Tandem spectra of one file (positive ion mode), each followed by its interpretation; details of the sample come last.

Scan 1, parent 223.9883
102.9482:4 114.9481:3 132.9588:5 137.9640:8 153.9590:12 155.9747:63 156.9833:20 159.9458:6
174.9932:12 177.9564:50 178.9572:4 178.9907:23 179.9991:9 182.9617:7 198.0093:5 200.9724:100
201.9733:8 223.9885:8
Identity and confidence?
Reads as inorganic or metal-containing ion. Estimated probability 0.80. tR 12.0 min.

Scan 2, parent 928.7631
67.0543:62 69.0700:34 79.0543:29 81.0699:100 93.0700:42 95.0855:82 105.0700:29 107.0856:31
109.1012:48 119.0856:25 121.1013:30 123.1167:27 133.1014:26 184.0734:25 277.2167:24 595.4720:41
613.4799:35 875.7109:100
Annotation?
Ion formula probably C57H102NO8+. tR 12.0 min.
Peaks:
m/z 67.0543 C5H7+
m/z 69.0700 C5H9+
m/z 79.0543 C6H7+
m/z 81.0699 C6H9+
m/z 93.0700 C7H9+
m/z 95.0855 C7H11+
m/z 105.0700 C8H9+
m/z 107.0856 C8H11+
m/z 109.1012 C8H13+
m/z 119.0856 C9H11+
m/z 123.1167 C9H15+
m/z 133.1014 C10H13+
m/z 184.0734 C9H12O4+•
m/z 277.2167 C18H29O2+
m/z 595.4720 C39H63O4+
m/z 875.7109 C57H95O6+

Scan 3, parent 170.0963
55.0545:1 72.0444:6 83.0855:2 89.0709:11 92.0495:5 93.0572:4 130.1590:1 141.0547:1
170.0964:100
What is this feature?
Composition C12H12N+; not identified further. tR 12.1 min.

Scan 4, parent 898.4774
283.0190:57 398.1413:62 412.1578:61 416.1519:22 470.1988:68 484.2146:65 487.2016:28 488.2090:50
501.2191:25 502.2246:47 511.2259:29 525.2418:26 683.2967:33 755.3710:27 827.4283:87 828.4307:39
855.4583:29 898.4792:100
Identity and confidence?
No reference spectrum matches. Formula: undetermined. tR 12.1 min.

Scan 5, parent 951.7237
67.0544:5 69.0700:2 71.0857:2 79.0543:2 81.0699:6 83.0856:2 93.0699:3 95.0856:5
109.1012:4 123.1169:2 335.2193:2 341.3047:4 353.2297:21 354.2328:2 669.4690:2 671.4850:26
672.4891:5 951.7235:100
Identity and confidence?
Ion formula probably C57H100NaO9+. tR 12.1 min.
Peaks:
m/z 67.0544 C5H7+
m/z 69.0700 C5H9+
m/z 71.0857 C5H11+
m/z 79.0543 C6H7+
m/z 81.0699 C6H9+
m/z 83.0856 C6H11+
m/z 93.0699 C7H9+
m/z 95.0856 C7H11+
m/z 109.1012 C8H13+
m/z 123.1169 C9H15+
m/z 335.2193 C18H32NaO4+
m/z 341.3047 C21H41O3+
m/z 353.2297 C18H34NaO5+
m/z 669.4690 C39H66NaO7+
m/z 671.4850 C39H68NaO7+
m/z 951.7235 C57H100NaO9+ (precursor)

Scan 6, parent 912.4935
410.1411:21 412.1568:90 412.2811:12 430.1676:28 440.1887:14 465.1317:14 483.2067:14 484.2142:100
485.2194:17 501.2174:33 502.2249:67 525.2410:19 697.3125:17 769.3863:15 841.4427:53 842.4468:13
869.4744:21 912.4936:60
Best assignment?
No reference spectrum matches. Formula: undetermined. tR 12.1 min.

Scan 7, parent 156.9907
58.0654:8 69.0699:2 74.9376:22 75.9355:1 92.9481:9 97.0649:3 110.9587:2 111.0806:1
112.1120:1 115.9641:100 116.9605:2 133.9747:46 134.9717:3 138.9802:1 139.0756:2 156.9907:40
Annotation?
Reads as inorganic or metal-containing ion. Estimated probability 0.80. tR 12.1 min.

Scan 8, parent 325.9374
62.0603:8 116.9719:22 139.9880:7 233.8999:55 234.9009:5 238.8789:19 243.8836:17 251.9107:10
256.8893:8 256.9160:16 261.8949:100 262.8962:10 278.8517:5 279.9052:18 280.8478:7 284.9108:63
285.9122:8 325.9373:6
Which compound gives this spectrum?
Reads as inorganic or metal-containing ion. Estimated probability 0.80. tR 12.1 min.

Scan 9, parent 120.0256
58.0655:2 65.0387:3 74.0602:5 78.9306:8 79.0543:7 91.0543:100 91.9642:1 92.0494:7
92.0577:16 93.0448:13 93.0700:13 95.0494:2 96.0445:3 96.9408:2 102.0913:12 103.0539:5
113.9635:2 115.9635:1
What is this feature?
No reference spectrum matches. Formula: undetermined. tR 12.1 min.

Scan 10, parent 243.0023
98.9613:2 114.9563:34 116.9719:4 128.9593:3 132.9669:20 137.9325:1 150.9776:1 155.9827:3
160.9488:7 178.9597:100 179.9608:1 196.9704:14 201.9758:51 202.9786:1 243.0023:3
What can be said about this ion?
Reads as inorganic or metal-containing ion. Estimated probability 0.80. tR 12.1 min.

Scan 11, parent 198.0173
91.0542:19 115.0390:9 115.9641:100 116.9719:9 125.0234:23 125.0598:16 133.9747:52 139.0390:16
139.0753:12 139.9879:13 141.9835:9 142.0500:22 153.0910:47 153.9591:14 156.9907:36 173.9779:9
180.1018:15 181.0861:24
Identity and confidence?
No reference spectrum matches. Formula: undetermined. Low-mass fragments fit 125.0234 C6H5O3+, 115.0390 C5H7O3+. tR 12.1 min.

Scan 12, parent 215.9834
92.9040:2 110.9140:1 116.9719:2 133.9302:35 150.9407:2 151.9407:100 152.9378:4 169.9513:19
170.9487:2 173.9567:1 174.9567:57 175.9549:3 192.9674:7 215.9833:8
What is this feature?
Reads as inorganic or metal-containing ion. Estimated probability 0.80. tR 12.1 min.

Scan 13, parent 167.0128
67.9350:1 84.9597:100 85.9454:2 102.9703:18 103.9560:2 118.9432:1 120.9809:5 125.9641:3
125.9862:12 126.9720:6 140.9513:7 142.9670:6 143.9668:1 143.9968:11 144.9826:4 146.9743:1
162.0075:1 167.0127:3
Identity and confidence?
Reads as inorganic or metal-containing ion. Estimated probability 0.80. tR 12.2 min.

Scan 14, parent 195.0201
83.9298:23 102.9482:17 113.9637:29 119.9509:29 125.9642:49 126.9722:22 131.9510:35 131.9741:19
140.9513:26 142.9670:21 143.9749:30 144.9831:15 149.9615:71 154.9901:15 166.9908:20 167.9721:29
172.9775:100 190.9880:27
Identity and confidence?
Reads as inorganic or metal-containing ion. Estimated probability 0.80. tR 12.2 min.

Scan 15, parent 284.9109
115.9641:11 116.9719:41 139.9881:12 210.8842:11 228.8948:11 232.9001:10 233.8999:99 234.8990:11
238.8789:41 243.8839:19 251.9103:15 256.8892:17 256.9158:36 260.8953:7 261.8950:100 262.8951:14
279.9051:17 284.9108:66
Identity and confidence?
Reads as inorganic or metal-containing ion. Estimated probability 0.80. tR 12.2 min.

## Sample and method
MS platform: Q Exactive
Run type: pooled QC
Method: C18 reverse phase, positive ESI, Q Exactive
Project: Chemical and Genetic Fungal Diversity
